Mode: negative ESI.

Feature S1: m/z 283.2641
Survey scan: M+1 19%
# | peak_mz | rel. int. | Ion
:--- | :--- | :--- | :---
1 | 57.0346 | 1 | C3H5O-
2 | 59.0138 | 1 | C2H3O2-
3 | 83.0499 | 1 | C5H7O-
4 | 239.1661 | 1 | 
5 | 239.2015 | 1 | C15H27O2-
6 | 283.2643 | 100 | C18H35O2- precursor
Assignment: C18H35O2-; most likely C18H36O2 as [M-H]-. No structure assigned. Retention 15.5 min. CE 30.

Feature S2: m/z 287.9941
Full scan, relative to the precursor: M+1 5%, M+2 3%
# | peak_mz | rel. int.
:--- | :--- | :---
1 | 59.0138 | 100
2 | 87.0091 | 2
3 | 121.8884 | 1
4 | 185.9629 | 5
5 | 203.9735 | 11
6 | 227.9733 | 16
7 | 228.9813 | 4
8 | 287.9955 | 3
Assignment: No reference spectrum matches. Ranked ion formulas (unconfirmed): C8H8N3O5P2- (95% of fragment height); C6H11NO8PS- (95% of fragment height). The first would be C8H9N3O5P2 as [M-H]-. Assuming C8H8N3O5P2-: fragments: 227.9733 C6H4N3O3P2-, 203.9735 C4H4N3O3P2-, 59.0138 C2H3O2-. Losses from the precursor: C2H4O2 to 227.9733. Retention 15.6 min. CE 30.

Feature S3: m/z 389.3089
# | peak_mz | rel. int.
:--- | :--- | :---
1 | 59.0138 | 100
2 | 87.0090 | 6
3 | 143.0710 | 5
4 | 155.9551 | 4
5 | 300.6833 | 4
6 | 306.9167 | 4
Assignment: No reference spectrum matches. Ranked ion formulas (unconfirmed): C22H45O3S- (71% of fragment height). The first would be C22H46O3S as [M-H]-. Assuming C22H45O3S-: fragments: 143.0710 C7H11O3-, 87.0090 C3H3O3-, 59.0138 C2H3O2-. The spectrum may be mixed. Retention 15.6 min. CE 30.

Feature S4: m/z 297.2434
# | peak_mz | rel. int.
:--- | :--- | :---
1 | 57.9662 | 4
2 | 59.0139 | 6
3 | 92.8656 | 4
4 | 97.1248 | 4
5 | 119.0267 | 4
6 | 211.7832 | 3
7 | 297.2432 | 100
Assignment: Ion formula probably C18H33O3-. The spectrum may be mixed. Retention 15.6 min. CE 30.

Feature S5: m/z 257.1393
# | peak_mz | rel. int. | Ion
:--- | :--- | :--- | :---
1 | 84.9215 | 23 | 
2 | 87.0088 | 39 | C3H3O3-
3 | 97.0660 | 24 | C6H9O-
4 | 119.0116 | 24 | 
5 | 153.0919 | 50 | C9H13O2-
6 | 257.1403 | 100 | C13H21O5- precursor
Assignment: Ion formula probably C13H21O5-. The spectrum may be mixed. Retention 15.6 min. CE 30.

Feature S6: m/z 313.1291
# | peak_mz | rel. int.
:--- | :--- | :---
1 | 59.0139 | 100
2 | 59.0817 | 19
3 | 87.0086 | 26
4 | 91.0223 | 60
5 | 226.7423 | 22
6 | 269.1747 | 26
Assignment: Ion formula probably C15H21O7-. A better scan would help confirm this. The spectrum may be mixed. Retention 15.6 min. CE 30.

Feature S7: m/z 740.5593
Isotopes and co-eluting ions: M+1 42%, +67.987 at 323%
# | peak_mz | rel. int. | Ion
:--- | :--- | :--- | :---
1 | 85.9324 | 13 | 
2 | 92.8690 | 14 | 
3 | 152.9954 | 14 | C3H6O5P-
4 | 162.9669 | 12 | C3H2NO5P-•
5 | 277.2178 | 62 | C18H29O2-
6 | 279.2334 | 100 | C18H31O2-
7 | 291.2338 | 33 | C19H31O2-
8 | 740.5605 | 32 | C42H79NO7P- precursor
Assignment: Probably PC O-34:3, C42H80NO7P, as [M-H]-. Retention 15.6 min. CE 30.

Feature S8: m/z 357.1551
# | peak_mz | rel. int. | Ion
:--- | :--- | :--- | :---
1 | 59.0139 | 100 | C2H3O2-
2 | 64.0407 | 27 | 
3 | 77.0384 | 33 | 
4 | 87.0087 | 56 | C3H3O3-
5 | 143.0718 | 29 | C7H11O3-
6 | 204.8518 | 26 | 
7 | 297.2455 | 35 | 
Assignment: The ion is C17H25O8-. A better scan would help confirm this. The spectrum may be mixed. Retention 15.6 min. CE 30.

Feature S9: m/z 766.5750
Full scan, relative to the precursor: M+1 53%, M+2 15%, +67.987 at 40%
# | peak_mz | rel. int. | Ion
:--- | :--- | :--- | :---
1 | 303.2335 | 7 | C20H31O2-
2 | 304.2383 | 5 | 
3 | 305.2023 | 4 | 
4 | 305.2484 | 100 | C20H33O2-
5 | 305.2941 | 2 | 
6 | 306.2526 | 6 | 
7 | 394.3583 | 2 | 
8 | 460.3203 | 5 | C24H47NO5P-
9 | 478.3269 | 7 | 
10 | 658.2608 | 2 | 
11 | 766.5735 | 16 | C44H81NO7P- precursor
Assignment: C44H81NO7P-; most likely C44H82NO7P as [M-H]-. No structure assigned. Retention 15.6 min. CE 30.

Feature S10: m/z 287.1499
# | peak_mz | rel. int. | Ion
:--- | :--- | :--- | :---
1 | 59.0138 | 100 | C2H3O2-
2 | 99.0456 | 3 | 
3 | 144.1776 | 2 | 
4 | 185.9633 | 6 | 
5 | 203.9737 | 8 | 
6 | 227.9732 | 14 | 
7 | 228.9812 | 3 | 
8 | 269.1778 | 3 | 
Assignment: Ion formula probably C14H23O6-. The spectrum may be mixed. Retention 15.6 min. CE 30.

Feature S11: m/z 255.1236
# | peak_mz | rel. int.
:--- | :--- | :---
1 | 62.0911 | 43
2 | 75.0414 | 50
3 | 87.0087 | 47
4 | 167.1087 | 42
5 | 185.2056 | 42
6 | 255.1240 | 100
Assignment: The ion is C13H19O5-. A better scan would help confirm this. The spectrum may be mixed. Retention 15.6 min. CE 30.

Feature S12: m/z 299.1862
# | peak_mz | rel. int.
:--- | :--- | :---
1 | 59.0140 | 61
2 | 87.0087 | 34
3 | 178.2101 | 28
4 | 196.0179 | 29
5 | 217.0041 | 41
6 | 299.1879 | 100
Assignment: Ion formula probably C16H27O5-. The spectrum may be mixed. Retention 15.6 min. CE 30.

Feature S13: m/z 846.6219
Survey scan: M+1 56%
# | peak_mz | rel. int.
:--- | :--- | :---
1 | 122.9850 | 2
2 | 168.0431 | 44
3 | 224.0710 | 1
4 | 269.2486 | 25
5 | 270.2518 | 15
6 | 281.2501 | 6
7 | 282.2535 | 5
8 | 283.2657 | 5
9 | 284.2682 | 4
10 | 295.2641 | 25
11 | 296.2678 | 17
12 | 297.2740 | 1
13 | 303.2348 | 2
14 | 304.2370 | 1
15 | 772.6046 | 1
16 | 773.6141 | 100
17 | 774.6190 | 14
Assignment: The ion is C46H89NO10P-. Retention 15.6 min. CE 30.

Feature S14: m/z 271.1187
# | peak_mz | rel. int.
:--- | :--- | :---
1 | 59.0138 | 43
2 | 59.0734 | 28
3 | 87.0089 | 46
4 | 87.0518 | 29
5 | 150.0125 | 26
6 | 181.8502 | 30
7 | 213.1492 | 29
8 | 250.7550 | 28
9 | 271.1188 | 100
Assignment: The ion is C13H19O6-. A better scan would help confirm this. The spectrum may be mixed. Retention 15.6 min. CE 30.

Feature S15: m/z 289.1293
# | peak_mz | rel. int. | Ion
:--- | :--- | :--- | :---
1 | 59.0138 | 100 | C2H3O2-
2 | 60.0175 | 7 | 
3 | 80.9443 | 5 | 
4 | 97.0660 | 7 | C6H9O-
5 | 204.9763 | 7 | 
6 | 228.9746 | 10 | 
7 | 278.9617 | 5 | 
Assignment: The ion is C13H21O7-. A better scan would help confirm this. The spectrum may be mixed. Retention 15.6 min. CE 30.

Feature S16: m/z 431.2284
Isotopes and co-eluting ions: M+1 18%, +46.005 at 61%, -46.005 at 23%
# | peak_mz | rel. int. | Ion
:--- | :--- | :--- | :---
1 | 59.0139 | 100 | C2H3O2-
2 | 87.0087 | 41 | C3H3O3-
3 | 97.0662 | 29 | C6H9O-
4 | 113.0617 | 25 | C6H9O2-
Assignment: The ion is C21H35O9-. A better scan would help confirm this. Retention 15.6 min. CE 30.

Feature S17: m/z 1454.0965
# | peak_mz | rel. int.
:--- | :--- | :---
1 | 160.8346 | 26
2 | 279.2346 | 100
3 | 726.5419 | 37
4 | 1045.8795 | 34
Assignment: The ion is C82H155N2O14P2-. Another ion of the same compound would help confirm this. Retention 15.6 min. CE 30.

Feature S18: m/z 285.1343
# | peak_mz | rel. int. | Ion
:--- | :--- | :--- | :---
1 | 59.0139 | 100 | C2H3O2-
2 | 87.0087 | 42 | C3H3O3-
3 | 111.9707 | 21 | 
4 | 216.8608 | 24 | 
5 | 267.1977 | 44 | 
Assignment: Ion formula probably C14H21O6-. The spectrum may be mixed. Retention 15.6 min. CE 30.

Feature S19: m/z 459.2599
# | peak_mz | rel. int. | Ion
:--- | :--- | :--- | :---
1 | 59.0139 | 100 | C2H3O2-
2 | 61.9886 | 22 | 
3 | 175.7948 | 18 | 
Assignment: Ion formula probably C23H39O9-. A better scan would help confirm this. The spectrum may be mixed. Retention 15.6 min. CE 30.

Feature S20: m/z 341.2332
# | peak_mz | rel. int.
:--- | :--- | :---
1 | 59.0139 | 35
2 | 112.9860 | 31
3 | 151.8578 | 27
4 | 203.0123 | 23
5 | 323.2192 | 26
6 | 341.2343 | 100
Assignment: Ion formula probably C19H33O5-. The spectrum may be mixed. Retention 15.6 min. CE 30.

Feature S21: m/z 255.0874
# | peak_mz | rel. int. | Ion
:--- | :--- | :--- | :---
1 | 83.0504 | 97 | C5H7O-
2 | 87.0091 | 100 | C3H3O3-
3 | 158.0071 | 77 | 
Assignment: Ion formula probably C12H15O6-. The spectrum may be mixed. Retention 15.6 min. CE 30.

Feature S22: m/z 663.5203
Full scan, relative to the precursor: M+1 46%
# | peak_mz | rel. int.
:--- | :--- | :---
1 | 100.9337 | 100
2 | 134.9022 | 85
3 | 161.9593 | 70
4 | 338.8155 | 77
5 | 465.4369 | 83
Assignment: Likely inorganic or metal-containing ion. Retention 15.6 min. CE 30.

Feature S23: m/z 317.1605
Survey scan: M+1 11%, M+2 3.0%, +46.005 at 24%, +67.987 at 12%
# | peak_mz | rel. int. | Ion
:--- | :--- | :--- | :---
1 | 59.0138 | 100 | C2H3O2-
2 | 87.0088 | 29 | C3H3O3-
3 | 97.0652 | 24 | C6H9O-
4 | 99.0449 | 85 | C5H7O2-
5 | 201.9297 | 22 | 
6 | 257.1401 | 21 | C13H21O5-
7 | 317.1602 | 48 | C15H25O7- precursor
Assignment: Ion formula probably C15H25O7-. Retention 15.6 min. CE 30.

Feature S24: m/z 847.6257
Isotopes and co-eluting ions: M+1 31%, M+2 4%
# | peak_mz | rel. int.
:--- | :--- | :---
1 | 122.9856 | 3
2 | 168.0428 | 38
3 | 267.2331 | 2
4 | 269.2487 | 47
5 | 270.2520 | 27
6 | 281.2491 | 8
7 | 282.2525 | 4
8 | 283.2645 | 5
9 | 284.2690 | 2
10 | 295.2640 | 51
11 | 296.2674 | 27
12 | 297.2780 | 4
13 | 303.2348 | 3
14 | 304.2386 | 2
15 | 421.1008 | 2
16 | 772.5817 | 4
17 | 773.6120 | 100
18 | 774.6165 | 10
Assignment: Ion formula probably C46H89NO10P-. What was isolated is the M+1 isotope of that ion. Retention 15.6 min. CE 30.

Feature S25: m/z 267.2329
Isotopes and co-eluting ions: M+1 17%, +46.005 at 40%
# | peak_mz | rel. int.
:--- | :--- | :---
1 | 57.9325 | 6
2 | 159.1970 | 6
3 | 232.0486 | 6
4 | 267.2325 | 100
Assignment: Ion formula probably C17H31O2-. A better scan would help confirm this. Retention 15.6 min. CE 30.

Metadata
Species: Caenorhabditis elegans
Instrument: Thermo Orbitrap ID-X Tribrid
Study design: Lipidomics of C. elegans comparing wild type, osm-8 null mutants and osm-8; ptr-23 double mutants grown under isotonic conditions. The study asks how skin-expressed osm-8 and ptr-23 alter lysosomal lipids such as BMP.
Time: day 1 adult
Material: whole worms (day 1 adults)
Method: negative mode lipidomics, C18
Genotype: wild type
Medium: NGM plates with OP50, 51 mM NaCl
Project: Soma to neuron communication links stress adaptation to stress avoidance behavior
